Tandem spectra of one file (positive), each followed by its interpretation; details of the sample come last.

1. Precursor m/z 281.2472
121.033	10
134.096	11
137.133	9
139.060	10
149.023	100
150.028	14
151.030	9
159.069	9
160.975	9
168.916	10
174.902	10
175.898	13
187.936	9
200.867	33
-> Ion formula probably C18H33O2+. Much of the strong signal is not assigned to this ion. Elutes at 9.9 min.

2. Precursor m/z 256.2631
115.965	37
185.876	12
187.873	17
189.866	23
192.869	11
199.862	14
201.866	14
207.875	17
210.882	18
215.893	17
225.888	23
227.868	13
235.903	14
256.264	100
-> Ion formula probably C16H34NO+. This scan alone may not settle the call. Much of the strong signal is not assigned to this ion. Elutes at 10.4 min.

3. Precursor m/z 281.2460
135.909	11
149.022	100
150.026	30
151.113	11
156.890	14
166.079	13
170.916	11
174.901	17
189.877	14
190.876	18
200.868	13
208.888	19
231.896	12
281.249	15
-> Ion formula probably C18H33O2+. This scan alone may not settle the call. Much of the strong signal is not assigned to this ion. Elutes at 10.0 min.

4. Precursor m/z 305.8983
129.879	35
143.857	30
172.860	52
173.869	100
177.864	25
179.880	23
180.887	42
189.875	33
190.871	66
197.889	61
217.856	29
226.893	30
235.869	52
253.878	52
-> Likely inorganic or metal-containing ion. This scan alone may not settle the call. Elutes at 16.8 min.

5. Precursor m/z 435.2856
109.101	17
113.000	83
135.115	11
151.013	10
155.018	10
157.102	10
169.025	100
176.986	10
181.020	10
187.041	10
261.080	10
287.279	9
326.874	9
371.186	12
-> C22H44O6P+; most likely C22H43O6P as [M+H]+. No structure assigned. This scan alone may not settle the call. Elutes at 10.3 min.
Candidates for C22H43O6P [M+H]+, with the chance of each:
- CCCCCCCCC=CCCCCCCC=COCC(O)COP(=O)(O)OC (in silico) (13%)
- not listed (87%)
Assigned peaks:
- 109.101 C8H13+
- 113.000 CH6O4P+
- 135.115 C10H15+
- 157.102 C12H13+
- 169.025 C4H10O5P+

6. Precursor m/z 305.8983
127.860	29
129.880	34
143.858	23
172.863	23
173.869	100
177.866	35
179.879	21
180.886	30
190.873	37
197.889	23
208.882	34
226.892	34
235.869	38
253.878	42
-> Likely inorganic or metal-containing ion. This scan alone may not settle the call. Elutes at 16.8 min.

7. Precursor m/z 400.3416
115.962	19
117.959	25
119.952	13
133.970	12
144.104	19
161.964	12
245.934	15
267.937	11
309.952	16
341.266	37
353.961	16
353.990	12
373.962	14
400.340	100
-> Ion formula probably C23H46NO4+. Much of the strong signal is not assigned to this ion. Elutes at 9.2 min.

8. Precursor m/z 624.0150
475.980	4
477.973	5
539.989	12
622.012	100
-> Likely inorganic or metal-containing ion. Elutes at 12.9 min.

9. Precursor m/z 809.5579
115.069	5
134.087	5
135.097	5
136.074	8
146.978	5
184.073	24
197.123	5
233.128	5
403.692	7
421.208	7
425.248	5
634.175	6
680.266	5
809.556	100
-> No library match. Formula: undetermined. Elutes at 10.3 min.

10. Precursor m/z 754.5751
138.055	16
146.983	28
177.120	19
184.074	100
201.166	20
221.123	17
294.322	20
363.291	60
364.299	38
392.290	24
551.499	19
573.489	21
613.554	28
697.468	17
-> Ion formula probably C43H81NO7P+. Elutes at 12.5 min.
Assigned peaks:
- 138.055 C7H8NO2+
- 146.983 C4H4O4P+
- 392.290 C20H43NO4P+
- 551.499 C35H67O4+
- 613.554 C41H73O3+

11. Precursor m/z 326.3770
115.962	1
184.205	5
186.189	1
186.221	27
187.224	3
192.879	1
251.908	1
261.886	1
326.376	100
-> [M]+ of C22H48N; a weak lead is Didecyl-dimethylammonium, CCCCCCCCCC[N+](C)(C)CCCCCCCCCC or something close to it. Likely class: Organonitrogen compounds. Elutes at 10.2 min.
Candidates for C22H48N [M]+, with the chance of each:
- Didecyl-dimethylammonium, CCCCCCCCCC[N+](C)(C)CCCCCCCCCC (58%)
- decyl-dimethyl-(8-methylnonyl)azanium, CCCCCCCCCC[N+](C)(C)CCCCCCCC(C)C (3%)
- not listed (39%)
Assigned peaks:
- 184.205 C12H26N+
- 186.221 C12H28N+
- 326.376 C22H48N+ precursor

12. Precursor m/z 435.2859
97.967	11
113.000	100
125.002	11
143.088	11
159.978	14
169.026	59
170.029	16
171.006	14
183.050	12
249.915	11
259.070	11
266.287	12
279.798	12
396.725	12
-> Ion formula probably C22H44O6P+. Elutes at 10.3 min.

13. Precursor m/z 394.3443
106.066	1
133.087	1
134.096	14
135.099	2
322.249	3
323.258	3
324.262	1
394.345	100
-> Tentatively DODPA, CC(C)(C)CC(C)(C)c1ccc(Nc2ccc(C(C)(C)CC(C)(C)C)cc2)cc1 (C28H43N, [M+H]+). Likely class: Benzene and substituted derivatives. Elutes at 13.4 min.
Candidates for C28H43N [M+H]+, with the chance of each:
- DODPA, CC(C)(C)CC(C)(C)c1ccc(Nc2ccc(C(C)(C)CC(C)(C)C)cc2)cc1 (57%)
- CCCCCC(C)(C)c1ccc(Nc2ccc(C(C)(C)CCCCC)cc2)cc1 (12%)
- CCC(C)(C)C(C)(C)c1ccc(Nc2ccc(C(C)(C)C(C)(C)CC)cc2)cc1 (4%)
- not listed (27%)
Assigned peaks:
- 106.066 C7H8N+
- 134.096 C9H12N+
- 322.249 C23H32N+ (C5H12 lost)
- 394.345 C28H44N+ precursor

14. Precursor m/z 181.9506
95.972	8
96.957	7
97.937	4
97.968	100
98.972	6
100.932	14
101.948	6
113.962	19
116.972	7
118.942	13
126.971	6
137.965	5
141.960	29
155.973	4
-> Likely inorganic or metal-containing ion. Elutes at 16.5 min.

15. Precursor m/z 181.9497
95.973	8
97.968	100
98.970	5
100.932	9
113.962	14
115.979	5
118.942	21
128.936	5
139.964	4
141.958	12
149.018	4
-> Likely inorganic or metal-containing ion. Elutes at 17.0 min.

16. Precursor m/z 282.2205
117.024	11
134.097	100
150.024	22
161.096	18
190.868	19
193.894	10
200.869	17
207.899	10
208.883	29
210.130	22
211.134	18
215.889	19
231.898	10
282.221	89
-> [M+H]+ of C20H27N; a weak lead is DBDPA, CC(C)(C)c1ccc(Nc2ccc(C(C)(C)C)cc2)cc1 or something close to it. Elutes at 11.5 min.

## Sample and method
Sample origin: Homo sapiens
MS platform: maXis
Preparation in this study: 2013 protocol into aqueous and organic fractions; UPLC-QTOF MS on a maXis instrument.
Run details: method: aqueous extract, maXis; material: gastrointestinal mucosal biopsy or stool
Project: Human dataset
